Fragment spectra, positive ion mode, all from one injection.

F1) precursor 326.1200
69.0339:11[C4H5O+] 70.0656:5[C4H8N+] 71.0495:6[C4H7O+] 85.0286:42[C4H5O2+] 89.0598:28[C4H9O2+] 97.0285:12[C5H5O2+] 99.0440:8[C5H7O2+] 105.0336:100[C7H5O+] 106.0371:9 109.0650:5[C7H9O+] 115.0389:11[C5H7O3+] 123.0804:5[C8H11O+] 127.0390:36[C6H7O3+] 133.0860:7[C6H13O3+] 140.0685:9 145.0495:14[C6H9O4+] 164.0708:79[C9H10NO2+] 165.0749:7 203.0907:9[C9H15O5+] 243.0542:5 307.1504:8 326.1246:6[C15H20NO7+ precursor]
Result: Tentative composition C15H20NO7+. RT 1.9 min.

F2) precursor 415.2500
81.0702:3 84.0810:2 87.0441:5[C4H7O2+] 89.0598:100[C4H9O2+ from *CCOCCO] 90.0631:4 99.0441:12[C5H7O2+] 102.0913:2 107.0702:2 115.0390:2 117.0546:2 123.1168:11[C9H15+] 131.0705:2 133.0860:54[C6H13O3+ from *CCOCCOCCO] 134.0896:3 145.0499:2 159.0653:8[C7H11O4+] 176.0923:2 177.1121:11[C8H17O4+ from *CCOCCOCCOCCO] 202.1071:7 216.1233:30 249.1120:3 415.2502:2[C18H39O10+ precursor]
Result: Likely Nonaethylene glycol, OCCOCCOCCOCCOCCOCCOCCOCCOCCO (C18H38O10, [M+H]+). RT 1.9 min.
Possible structures for C18H38O10 [M+H]+ (probability): Nonaethylene glycol, OCCOCCOCCOCCOCCOCCOCCOCCOCCO 0.86; not listed 0.14

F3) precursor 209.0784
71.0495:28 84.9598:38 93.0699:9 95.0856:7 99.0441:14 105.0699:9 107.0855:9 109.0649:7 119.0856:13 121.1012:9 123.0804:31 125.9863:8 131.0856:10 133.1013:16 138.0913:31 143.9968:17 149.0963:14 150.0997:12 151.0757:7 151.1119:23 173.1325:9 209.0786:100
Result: Tentative composition C9H14NaO4+. RT 1.9 min.

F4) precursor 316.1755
74.0967:1 95.0492:4[C6H7O+] 99.0440:2 105.0335:19[C7H5O+ benzoyl] 106.0370:2 109.0650:1 137.0598:1 149.0599:100[C9H9O2+ from *CCOC(=O)c1ccccc1] 150.0631:16 151.0755:2 153.0906:2 155.0707:1 165.0913:1 175.0751:1 193.0502:1 197.1287:2 211.1445:6 235.1335:1 243.0544:1 263.1283:1 281.1382:1 316.1767:3[C15H26NO6+ precursor]
Result: Likely 2-[2-[2-(2-hydroxyethoxy)ethoxy]ethoxy]ethyl benzoate, O=C(OCCOCCOCCOCCO)c1ccccc1 (C15H22O6, [M+NH4]+). RT 1.9 min.
Possible structures for C15H22O6 [M+NH4]+ (probability): 2-[2-[2-(2-hydroxyethoxy)ethoxy]ethoxy]ethyl benzoate, O=C(OCCOCCOCCOCCO)c1ccccc1 0.73; not listed 0.27

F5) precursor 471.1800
69.0340:4[C4H5O+] 73.0287:2[C3H5O2+] 87.0441:7[C4H7O2+] 89.0596:10[C4H9O2+] 99.0440:4[C5H7O2+] 111.0442:9[C6H7O2+] 112.0132:2 133.0858:14[C6H13O3+] 140.0681:14 155.0708:8[C8H11O3+] 199.1879:2 234.0861:27 235.0908:5 259.0791:4[C9H16NaO7+] 283.1510:4[C13H24NaO5+] 284.1548:8 293.1011:3[C13H18NaO6+] 295.9974:2 381.1301:2 441.1725:2[C19H30NaO10+] 455.2479:8 471.1838:100[C20H32NaO11+ precursor]
Result: Ion C20H32NaO11+, likely [M+Na]+ of C20H32O11; structure open. This scan alone may not settle the call. RT 1.9 min.
Possible structures for C20H32O11 [M+Na]+ (probability): COc1cc(OC(CO)COC2OC(CO)C(O)C(O)C2O)c(OC)cc1CCCO 0.11; COc1cc(CCCO)cc(OC)c1OC(CO)COC1OC(CO)C(O)C(O)C1O (in silico) 0.09; not listed 0.80

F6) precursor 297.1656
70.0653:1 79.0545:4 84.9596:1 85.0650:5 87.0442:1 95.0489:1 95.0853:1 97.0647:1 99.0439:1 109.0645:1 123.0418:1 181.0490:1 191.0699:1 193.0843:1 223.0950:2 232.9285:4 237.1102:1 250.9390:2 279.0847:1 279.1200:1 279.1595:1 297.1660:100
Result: By mass alone: 95.0853 C7H11+, 87.0442 C4H7O2+, 79.0545 C6H7+, 70.0653 C4H8N+. Commonly read as 70.0653 (proline immonium), though other structures fit. RT 1.9 min.

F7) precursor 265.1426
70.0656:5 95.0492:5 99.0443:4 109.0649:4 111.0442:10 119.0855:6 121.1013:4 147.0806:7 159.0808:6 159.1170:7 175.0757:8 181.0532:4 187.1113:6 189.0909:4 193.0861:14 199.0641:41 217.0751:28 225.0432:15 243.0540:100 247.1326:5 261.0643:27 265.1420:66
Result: Ion formula C15H21O4+; adduct and structure open. This scan alone may not settle the call. Much of the strong signal is not assigned to this ion. RT 1.9 min.

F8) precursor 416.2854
87.0443:4 89.0598:100[C4H9O2+] 90.0632:4 103.0393:2 107.0705:2 108.0445:2 131.0704:2 133.0860:80[C6H13O3+] 134.0894:5 175.0965:1 177.1123:26[C8H17O4+] 178.1158:2 221.1383:4[C10H21O5+] 224.0917:1 239.1487:2 283.1749:4[C12H27O7+] 285.0204:2 288.0532:2 327.2013:4[C14H31O8+] 371.2279:42[C16H35O9+] 372.2314:10 416.2855:10[C18H42NO9+ precursor]
Result: Ion C18H42NO9+, likely [M+NH4]+ of C18H38O9; structure open. RT 1.8 min.
Possible structures for C18H38O9 [M+NH4]+ (probability): 3,6,9,12,15,18,21,24-octaoxahexacosan-1-ol, CCOCCOCCOCCOCCOCCOCCOCCOCCO 0.41; not listed 0.59

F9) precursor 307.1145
95.0492:12[C6H7O+] 99.0441:16[C5H7O2+] 101.0598:35[C5H9O2+] 107.0855:8[C8H11+] 109.1012:8[C8H13+] 123.0805:10[C8H11O+] 125.0962:11[C8H13O+] 143.1068:17[C8H15O2+] 149.0962:40[C10H13O+] 150.0996:6 153.0911:22[C9H13O2+] 167.1067:8[C10H15O2+] 189.1279:8[C13H17O+] 207.1381:100 208.1415:23 225.1487:45 226.1527:10 243.0541:6 243.1236:7[C12H19O5+] 243.1592:38 244.1624:7 307.1149:80[C14H20NaO6+ precursor]
Result: Ion C14H20NaO6+, likely [M+Na]+ of C14H20O6; structure open. This ion alone may not settle the call. RT 1.8 min.

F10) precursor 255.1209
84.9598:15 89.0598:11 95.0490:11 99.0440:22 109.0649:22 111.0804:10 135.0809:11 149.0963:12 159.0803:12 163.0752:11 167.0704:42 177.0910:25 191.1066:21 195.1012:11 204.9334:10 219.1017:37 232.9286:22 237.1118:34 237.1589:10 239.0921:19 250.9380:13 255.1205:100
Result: Losses from the precursor: H2O to 237.1118, C2H4O2 to 195.1012. By mass alone: 89.0598 C4H9O2+. Commonly read as 89.0598 (polyethylene glycol unit), though other structures fit. RT 1.8 min.

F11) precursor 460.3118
73.0650:1 87.0442:6[C4H7O2+] 89.0598:100[C4H9O2+] 90.0632:3 103.0391:3 107.0706:2 131.0699:2 133.0860:80[C6H13O3+] 134.0897:5 175.0963:1 177.1123:27[C8H17O4+] 178.1155:2 221.1388:5[C10H21O5+] 239.1488:2 283.1755:3 327.2001:3 371.2274:3 415.2538:32[C18H39O10+] 416.2578:7 447.3475:2 460.3121:11[C20H46NO10+ precursor]
Result: Tentatively PEG-10EO, CCOCCOCCOCCOCCOCCOCCOCCOCCOCCO (C20H42O10, [M+NH4]+). RT 1.9 min.
Possible structures for C20H42O10 [M+NH4]+ (probability): PEG-10EO, CCOCCOCCOCCOCCOCCOCCOCCOCCOCCO 0.55; not listed 0.45

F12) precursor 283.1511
89.0598:1 99.0441:1[C5H7O2+] 165.0894:1 205.1217:1 241.0164:1 243.0540:1 247.1322:1 259.0264:1 265.1410:28[C13H22NaO4+] 266.1444:4 283.1510:100[C13H24NaO5+ precursor]
Result: Ion C13H24NaO5+, likely [M+Na]+ of C13H24O5; structure open. RT 1.9 min.

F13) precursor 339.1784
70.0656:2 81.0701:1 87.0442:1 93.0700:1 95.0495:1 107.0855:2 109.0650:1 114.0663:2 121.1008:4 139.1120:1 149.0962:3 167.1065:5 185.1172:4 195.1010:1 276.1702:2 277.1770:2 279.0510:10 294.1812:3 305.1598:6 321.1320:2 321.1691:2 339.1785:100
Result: Losses from the precursor: H2O to 321.1691. By mass alone: 121.1008 C9H13+, 107.0855 C8H11+, 93.0700 C7H9+, 87.0442 C4H7O2+, 81.0701 C6H9+, 70.0656 C4H8N+. Commonly read as 70.0656 (proline immonium), though other structures fit. RT 1.9 min.

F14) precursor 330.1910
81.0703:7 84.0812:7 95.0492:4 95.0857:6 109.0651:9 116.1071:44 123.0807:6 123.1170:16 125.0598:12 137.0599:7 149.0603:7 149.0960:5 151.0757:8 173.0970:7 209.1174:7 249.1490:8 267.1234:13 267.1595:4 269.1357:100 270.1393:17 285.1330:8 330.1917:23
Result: Tentative composition C16H28NO6+. RT 1.9 min.

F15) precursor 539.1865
87.0443:5[C4H7O2+] 99.0555:3 131.1624:4 140.0680:6 175.0367:53[C8H8NaO3+] 195.0980:4[C9H16NaO3+] 249.1118:8 281.1358:43[C13H22NaO5+] 283.1509:5[C13H24NaO5+] 295.1509:4[C14H24NaO5+] 307.1148:6[C14H20NaO6+] 373.9694:4 431.3329:6 472.1295:4 539.1863:100[C27H32NaO10+ precursor]
Result: Tentative composition C27H32NaO10+. This ion alone may not settle the call. RT 1.9 min.

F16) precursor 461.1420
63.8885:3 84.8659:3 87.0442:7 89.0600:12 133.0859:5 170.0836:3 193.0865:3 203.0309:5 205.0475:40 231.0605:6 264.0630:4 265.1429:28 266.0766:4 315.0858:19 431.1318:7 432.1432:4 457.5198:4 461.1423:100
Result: Losses from the precursor: CH2O to 431.1318, C6H10O4 to 315.0858. By mass alone: 89.0600 C4H9O2+, 87.0442 C4H7O2+. Commonly read as 89.0600 (polyethylene glycol unit), though other structures fit. RT 1.9 min.

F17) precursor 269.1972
70.0655:100[C4H8N+] 71.0688:4 81.0701:2 95.0492:2 99.0440:3 109.0649:7[C7H9O+] 112.0870:73[C5H10N3+] 113.0902:4 123.0805:4 141.0909:5[C8H13O2+] 149.0958:2 163.1122:2 169.0862:5 173.0961:4 187.0964:5 191.1062:3 209.1163:2 227.0586:2 233.1171:6 251.1275:3 251.1754:2 269.1977:21[C13H25N4O2+ precursor]
Result: Tentative composition C13H25N4O2+. RT 1.9 min.

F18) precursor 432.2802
73.0650:1 87.0442:5[C4H7O2+] 89.0598:100[C4H9O2+ from *CCOCCO] 90.0631:4 131.0700:2 133.0860:61[C6H13O3+ from *CCOCCOCCO] 134.0892:4 177.1122:16[C8H17O4+ from *CCOCCOCCOCCO] 178.1156:1 221.1387:3 283.1744:1 327.2012:2 371.2287:2 415.2539:13[C18H39O10+] 416.2573:3
Result: Likely Nonaethylene glycol, OCCOCCOCCOCCOCCOCCOCCOCCOCCO (C18H38O10, [M+NH4]+). RT 1.9 min.
Possible structures for C18H38O10 [M+NH4]+ (probability): Nonaethylene glycol, OCCOCCOCCOCCOCCOCCOCCOCCOCCO 0.88; not listed 0.12

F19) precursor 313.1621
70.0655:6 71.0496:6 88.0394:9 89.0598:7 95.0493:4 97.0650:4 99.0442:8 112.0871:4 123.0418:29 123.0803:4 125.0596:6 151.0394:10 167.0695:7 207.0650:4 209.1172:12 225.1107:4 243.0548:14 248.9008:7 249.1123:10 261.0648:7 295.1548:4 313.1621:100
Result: By mass alone: 89.0598 C4H9O2+, 88.0394 C3H6NO2+, 70.0655 C4H8N+. Commonly read as 89.0598 (polyethylene glycol unit), 70.0655 (proline immonium), though other structures fit. RT 1.9 min.

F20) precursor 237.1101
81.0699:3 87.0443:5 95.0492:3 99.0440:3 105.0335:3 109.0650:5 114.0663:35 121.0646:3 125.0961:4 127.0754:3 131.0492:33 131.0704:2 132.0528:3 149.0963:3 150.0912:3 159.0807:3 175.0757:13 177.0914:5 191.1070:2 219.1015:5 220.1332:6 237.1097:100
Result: By mass alone: 87.0443 C4H7O2+, 81.0699 C6H9+. RT 1.8 min.

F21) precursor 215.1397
56.0500:12[C3H6N+] 67.0546:7[C5H7+] 69.0702:6[C5H9+] 91.0543:2 93.0699:2 95.0855:5[C7H11+] 109.1012:20[C8H13+] 110.1045:2 111.0804:2 111.1168:3 119.0856:5[C9H11+] 136.1120:3 137.0961:20[C9H13O+] 138.0995:2 151.1119:2 154.1227:100[C9H16NO+] 155.1077:1 155.1261:11 172.1332:41[C9H18NO2+] 173.1367:5 179.1067:3 197.1313:3
Result: Likely Dethiobiotin, CC1NC(=O)NC1CCCCCC(=O)O (C10H18N2O3, [M+H]+). RT 2.0 min.
Possible structures for C10H18N2O3 [M+H]+ (probability): Dethiobiotin, CC1NC(=O)NC1CCCCCC(=O)O 0.78; not listed 0.22

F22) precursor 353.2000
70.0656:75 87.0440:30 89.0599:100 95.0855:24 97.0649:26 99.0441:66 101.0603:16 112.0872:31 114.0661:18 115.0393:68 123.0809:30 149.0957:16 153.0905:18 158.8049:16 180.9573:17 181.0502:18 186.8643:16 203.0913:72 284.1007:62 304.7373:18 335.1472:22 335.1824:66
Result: By mass alone: 115.0393 C5H7O3+, 95.0855 C7H11+, 89.0599 C4H9O2+, 87.0440 C4H7O2+, 70.0656 C4H8N+. Commonly read as 89.0599 (polyethylene glycol unit), 70.0656 (proline immonium), though other structures fit. RT 1.9 min.

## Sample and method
Source: Homo sapiens
Acquired on: Q Exactive
Method: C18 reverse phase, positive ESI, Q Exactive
Time: day 5
Material: oral cavity swab
Extract: ethanol-water (9:1)
Accession: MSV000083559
